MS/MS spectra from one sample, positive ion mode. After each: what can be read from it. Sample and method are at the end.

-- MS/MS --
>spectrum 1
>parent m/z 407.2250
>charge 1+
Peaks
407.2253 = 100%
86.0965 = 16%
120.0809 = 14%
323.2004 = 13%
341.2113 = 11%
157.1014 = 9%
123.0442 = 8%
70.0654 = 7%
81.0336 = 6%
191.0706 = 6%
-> Low-mass fragments fit 157.1014 C12H13+, 123.0442 C7H7O2+, 120.0809 C8H10N+, 86.0965 C5H12N+, 81.0336 C5H5O+, 70.0654 C4H8N+. Often a marker: 120.0809 (phenylalanine immonium), 86.0965 (leucine or isoleucine immonium), 70.0654 (proline immonium); isomers are possible. No confident formula. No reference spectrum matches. Observed at 2.8 min.

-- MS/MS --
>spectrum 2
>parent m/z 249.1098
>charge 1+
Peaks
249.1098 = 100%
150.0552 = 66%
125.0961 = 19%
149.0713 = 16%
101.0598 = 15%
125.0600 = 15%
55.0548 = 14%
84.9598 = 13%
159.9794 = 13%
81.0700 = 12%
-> Low-mass fragments fit 125.0961 C8H13O+, 125.0600 C7H9O2+, 101.0598 C5H9O2+, 81.0700 C6H9+, 55.0548 C4H7+. No confident formula. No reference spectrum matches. Observed at 2.1 min.

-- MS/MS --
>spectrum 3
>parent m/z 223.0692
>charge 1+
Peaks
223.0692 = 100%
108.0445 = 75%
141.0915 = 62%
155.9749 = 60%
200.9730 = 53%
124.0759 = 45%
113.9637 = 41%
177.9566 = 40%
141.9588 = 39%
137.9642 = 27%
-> The ion is C8H12N2NaO4+. Another ion of the same compound would help confirm this. Some main peaks are unassigned, so the spectrum may be mixed. Observed at 0.7 min.

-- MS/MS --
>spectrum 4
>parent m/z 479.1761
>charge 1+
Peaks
185.0812 = 100% "C9H13O4+"
153.0549 = 18% "C8H9O3+"
170.0571 = 13% "C8H10O4+•"
209.0804 = 12% "C11H13O4+"
281.1004 = 9%
344.0131 = 9%
201.1321 = 8%
262.9811 = 8%
191.8737 = 8%
84.0443 = 7%
-> [M+H]+ of C20H30O13; a weak lead is COc1cc(OC2OC(COC3OCC(O)C(O)C3O)C(O)C(O)C2O)cc(OC)c1OC or something close to it. (p = 0.53). Observed at 2.2 min.
Candidates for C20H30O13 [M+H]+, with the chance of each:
  Kelampayoside A, COc1cc(OC2OC(COC3OCC(O)(CO)C3O)C(O)C(O)C2O)cc(OC)c1OC: 0.18
  COc1cc(OC2OC(COC3OCC(O)C(O)C3O)C(O)C(O)C2O)cc(OC)c1OC: 0.05
  COc1cc(OC2OC(COC3OC(CO)C(O)C3O)C(O)C(O)C2O)cc(OC)c1OC: 0.04
  COc1cc(OC2OC(CO)C(O)C(O)C2OC2OCC(O)C(O)C2O)cc(OC)c1OC: 0.03
  something else: 0.70

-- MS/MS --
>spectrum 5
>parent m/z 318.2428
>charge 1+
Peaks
318.2426 = 100% "precursor"
86.0965 = 76% "C5H12N+"
87.0998 = 5%
107.0491 = 5% "C7H7O+"
95.0855 = 5% "C7H11+"
57.0703 = 3% "C4H9+"
90.9765 = 3%
101.0596 = 3% "C5H9O2+"
97.1013 = 3% "C7H13+"
97.0648 = 3%
-> Ion C20H32NO2+, likely [M+H]+ of C20H31NO2; structure open. (p = 0.86). Observed at 5.2 min.
Candidates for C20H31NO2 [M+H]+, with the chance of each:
  9-(4-hydroxyphenyl)-1-piperidin-1-ylnonan-1-one, O=C(CCCCCCCCc1ccc(O)cc1)N1CCCCC1: 0.25
  something else: 0.75

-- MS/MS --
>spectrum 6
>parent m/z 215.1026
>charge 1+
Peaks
169.0973 = 100% "C8H13N2O2+ (loss of CH2O2)"
197.0925 = 69% "C9H13N2O3+ (loss of H2O)"
158.1176 = 44%
153.1023 = 31% "C8H13N2O+ (loss of CH2O3)"
86.0601 = 25% "C4H8NO+"
181.0863 = 25%
170.1004 = 20%
101.0598 = 20% "C5H9O2+"
99.0441 = 16% "C5H7O2+"
139.0757 = 15% "C8H11O2+ (loss of CH4N2O2)"
-> Ion C9H15N2O4+, likely [M+H]+ of C9H14N2O4; structure open. (p = 0.84). Observed at 1.7 min.

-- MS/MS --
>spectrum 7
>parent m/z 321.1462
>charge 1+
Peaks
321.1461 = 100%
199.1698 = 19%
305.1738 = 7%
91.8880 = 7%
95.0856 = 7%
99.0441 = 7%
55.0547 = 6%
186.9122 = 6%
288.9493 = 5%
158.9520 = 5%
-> The ion is C19H22NaO3+. Another ion of the same compound would help confirm this. Observed at 4.4 min.

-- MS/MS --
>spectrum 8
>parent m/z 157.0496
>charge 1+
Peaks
111.0442 = 100% "C6H7O2+ (loss of CH2O2)"
83.0493 = 13% "C5H7O+ (loss of C2H2O3)"
112.0758 = 8%
112.0475 = 7%
106.9921 = 7%
125.0028 = 7%
98.0601 = 7%
140.0709 = 5%
129.0548 = 5% "C6H9O3+ (loss of CO)"
128.9510 = 4%
-> Ion C7H9O4+, likely [M+H]+ of C7H8O4; structure open. (p = 0.86). Observed at 0.6 min.

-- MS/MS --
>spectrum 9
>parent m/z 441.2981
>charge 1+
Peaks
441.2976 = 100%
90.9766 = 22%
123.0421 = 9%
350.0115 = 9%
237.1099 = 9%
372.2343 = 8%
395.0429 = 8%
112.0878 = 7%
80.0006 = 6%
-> Tentative composition C26H42NaO4+. Another ion of the same compound would help confirm this. Observed at 7.8 min.
